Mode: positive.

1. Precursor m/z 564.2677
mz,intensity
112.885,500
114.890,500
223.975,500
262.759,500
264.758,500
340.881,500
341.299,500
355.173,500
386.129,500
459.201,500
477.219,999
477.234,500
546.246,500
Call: Composition C24H48KNO9P+; not identified further. This ion alone may not settle the call. Elutes at 236 s.

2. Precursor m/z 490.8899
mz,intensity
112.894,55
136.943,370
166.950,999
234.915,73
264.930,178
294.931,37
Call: Likely inorganic or metal-containing ion. Estimated probability 0.80. Elutes at 240 s.

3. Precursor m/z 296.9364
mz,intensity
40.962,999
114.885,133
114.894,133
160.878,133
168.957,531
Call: Likely inorganic or metal-containing ion. Estimated probability 0.65. Elutes at 239 s.

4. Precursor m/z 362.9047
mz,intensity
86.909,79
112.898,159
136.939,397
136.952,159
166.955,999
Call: Likely inorganic or metal-containing ion. Estimated probability 0.65. Elutes at 238 s.

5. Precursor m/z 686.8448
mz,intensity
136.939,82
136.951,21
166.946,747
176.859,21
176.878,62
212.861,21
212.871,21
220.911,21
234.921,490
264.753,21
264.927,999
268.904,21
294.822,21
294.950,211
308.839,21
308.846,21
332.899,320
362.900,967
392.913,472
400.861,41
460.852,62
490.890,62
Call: Likely inorganic or metal-containing ion. Estimated probability 0.80. Elutes at 241 s.

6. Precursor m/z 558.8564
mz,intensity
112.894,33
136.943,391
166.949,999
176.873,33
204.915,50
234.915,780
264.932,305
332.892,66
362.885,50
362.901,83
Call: Likely inorganic or metal-containing ion. Estimated probability 0.80. Elutes at 240 s.

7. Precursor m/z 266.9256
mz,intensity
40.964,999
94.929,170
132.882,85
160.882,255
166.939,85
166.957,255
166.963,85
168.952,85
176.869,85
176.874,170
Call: Likely inorganic or metal-containing ion. Estimated probability 0.80. Elutes at 242 s.

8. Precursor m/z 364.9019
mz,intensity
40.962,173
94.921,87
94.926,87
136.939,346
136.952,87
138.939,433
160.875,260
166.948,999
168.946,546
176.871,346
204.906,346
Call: Likely inorganic or metal-containing ion. Estimated probability 0.80. Elutes at 239 s.

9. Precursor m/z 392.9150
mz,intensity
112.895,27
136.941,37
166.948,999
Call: Likely inorganic or metal-containing ion. Estimated probability 0.80. Elutes at 239 s.

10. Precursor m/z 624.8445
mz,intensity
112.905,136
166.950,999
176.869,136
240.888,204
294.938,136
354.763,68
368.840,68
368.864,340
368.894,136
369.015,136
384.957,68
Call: Likely inorganic or metal-containing ion. Estimated probability 0.80. The spectrum may be mixed. Elutes at 238 s.

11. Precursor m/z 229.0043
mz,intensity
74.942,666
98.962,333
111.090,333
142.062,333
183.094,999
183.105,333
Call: Composition C6H10KN2O3S+; not identified further. This ion alone may not settle the call. Much of the strong signal is not assigned to this ion. Elutes at 237 s.

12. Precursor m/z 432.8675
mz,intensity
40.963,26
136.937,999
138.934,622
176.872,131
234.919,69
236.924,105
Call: Likely inorganic or metal-containing ion. Estimated probability 0.80. Elutes at 241 s.

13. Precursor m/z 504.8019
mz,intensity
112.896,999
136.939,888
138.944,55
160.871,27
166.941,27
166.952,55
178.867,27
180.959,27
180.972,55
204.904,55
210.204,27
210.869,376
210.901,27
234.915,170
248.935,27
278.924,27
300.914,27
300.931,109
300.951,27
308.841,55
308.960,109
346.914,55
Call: Likely inorganic or metal-containing ion. Estimated probability 0.65. Elutes at 241 s.

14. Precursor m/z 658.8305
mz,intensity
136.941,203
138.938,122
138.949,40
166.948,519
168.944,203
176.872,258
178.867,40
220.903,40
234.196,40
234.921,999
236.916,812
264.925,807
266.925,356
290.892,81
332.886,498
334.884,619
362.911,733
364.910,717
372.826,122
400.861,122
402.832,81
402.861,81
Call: Likely inorganic or metal-containing ion. Estimated probability 0.65. Elutes at 241 s.

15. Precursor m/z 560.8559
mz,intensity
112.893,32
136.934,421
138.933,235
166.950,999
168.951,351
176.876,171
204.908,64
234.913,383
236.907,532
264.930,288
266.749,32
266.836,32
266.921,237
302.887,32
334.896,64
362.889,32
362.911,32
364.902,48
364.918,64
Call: Likely inorganic or metal-containing ion. Estimated probability 0.80. Elutes at 241 s.

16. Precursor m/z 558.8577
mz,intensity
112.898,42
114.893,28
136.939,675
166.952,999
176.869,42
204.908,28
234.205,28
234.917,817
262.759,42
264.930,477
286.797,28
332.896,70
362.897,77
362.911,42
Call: Likely inorganic or metal-containing ion. Estimated probability 0.80. Elutes at 241 s.

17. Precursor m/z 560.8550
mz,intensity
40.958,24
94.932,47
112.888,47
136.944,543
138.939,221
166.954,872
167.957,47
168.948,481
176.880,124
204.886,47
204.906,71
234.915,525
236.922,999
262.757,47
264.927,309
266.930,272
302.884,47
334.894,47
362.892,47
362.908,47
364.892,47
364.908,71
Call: Likely inorganic or metal-containing ion. Estimated probability 0.80. Elutes at 241 s.

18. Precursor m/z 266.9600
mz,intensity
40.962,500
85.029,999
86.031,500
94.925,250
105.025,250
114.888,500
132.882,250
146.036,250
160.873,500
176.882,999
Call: Likely inorganic or metal-containing ion. Estimated probability 0.65. Elutes at 237 s.

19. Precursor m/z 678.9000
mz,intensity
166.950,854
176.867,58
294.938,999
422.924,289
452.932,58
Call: Likely inorganic or metal-containing ion. Estimated probability 0.65. Elutes at 238 s.

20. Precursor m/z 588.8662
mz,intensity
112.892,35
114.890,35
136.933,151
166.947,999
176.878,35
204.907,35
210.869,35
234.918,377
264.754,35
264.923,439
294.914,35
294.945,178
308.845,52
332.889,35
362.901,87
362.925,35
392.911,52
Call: Likely inorganic or metal-containing ion. Estimated probability 0.80. Elutes at 240 s.

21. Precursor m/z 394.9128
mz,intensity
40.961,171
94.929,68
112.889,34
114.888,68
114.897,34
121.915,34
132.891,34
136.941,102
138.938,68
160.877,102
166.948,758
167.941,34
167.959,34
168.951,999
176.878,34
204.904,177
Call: Likely inorganic or metal-containing ion. Estimated probability 0.80. Elutes at 240 s.

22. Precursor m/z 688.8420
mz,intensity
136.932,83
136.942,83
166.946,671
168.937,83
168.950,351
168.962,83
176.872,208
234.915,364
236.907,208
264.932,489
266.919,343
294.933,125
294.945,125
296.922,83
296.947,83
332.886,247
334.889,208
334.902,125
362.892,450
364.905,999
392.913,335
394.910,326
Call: Likely inorganic or metal-containing ion. Estimated probability 0.65. Elutes at 241 s.

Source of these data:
Organism or sample type: Homo sapiens
Acquired on: ABI Sciex 6600 TripleTOF
Sample: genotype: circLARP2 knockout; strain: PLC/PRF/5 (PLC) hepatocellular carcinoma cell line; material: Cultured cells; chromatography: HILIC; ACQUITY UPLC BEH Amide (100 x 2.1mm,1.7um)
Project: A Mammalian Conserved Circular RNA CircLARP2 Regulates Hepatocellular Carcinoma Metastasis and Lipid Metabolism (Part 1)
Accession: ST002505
